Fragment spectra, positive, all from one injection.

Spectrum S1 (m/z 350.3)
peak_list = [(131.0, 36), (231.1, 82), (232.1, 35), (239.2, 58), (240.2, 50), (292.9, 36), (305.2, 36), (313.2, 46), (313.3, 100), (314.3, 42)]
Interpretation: Tentative composition C21H36NO3+. A better scan would help confirm this. tR 7.8 min.

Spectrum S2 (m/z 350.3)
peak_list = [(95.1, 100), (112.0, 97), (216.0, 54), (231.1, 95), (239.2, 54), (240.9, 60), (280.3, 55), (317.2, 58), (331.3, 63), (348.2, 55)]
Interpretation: Tentative composition C21H36NO3+. tR 7.8 min.

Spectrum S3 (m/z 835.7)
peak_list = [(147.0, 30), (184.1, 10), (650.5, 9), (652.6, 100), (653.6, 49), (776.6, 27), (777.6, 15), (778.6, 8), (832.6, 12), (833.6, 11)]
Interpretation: Tentatively the lipid PC 38:0 (C46H92NO8P, [M+NH4]+). tR 9.1 min.

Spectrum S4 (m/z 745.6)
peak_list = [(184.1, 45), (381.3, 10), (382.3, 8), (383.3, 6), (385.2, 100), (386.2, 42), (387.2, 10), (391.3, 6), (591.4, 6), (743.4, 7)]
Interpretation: Tentative composition C42H86N2O6P+. tR 9.2 min.

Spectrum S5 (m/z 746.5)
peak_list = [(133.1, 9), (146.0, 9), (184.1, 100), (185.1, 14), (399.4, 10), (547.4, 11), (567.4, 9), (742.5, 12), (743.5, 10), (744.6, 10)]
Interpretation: Tentatively the lipid PC 32:2;O (C40H76NO9P, [M+H]+). tR 10.6 min.

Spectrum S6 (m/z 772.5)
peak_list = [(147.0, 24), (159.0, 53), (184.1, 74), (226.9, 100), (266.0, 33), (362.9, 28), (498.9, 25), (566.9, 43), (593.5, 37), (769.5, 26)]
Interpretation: Tentative composition C41H75NO10P+. tR 12.1 min.

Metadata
Source given for the study: Homo sapiens
MS platform: maXis
Preparation in this study: Samples extracted with ethyl acetate or methanol; analysed by LC-MS/MS on a maXis qTOF instrument.
Extract: methanol
Clinical group: cystic fibrosis
Dataset: Lung cysticFibrosis tandemMS
Repository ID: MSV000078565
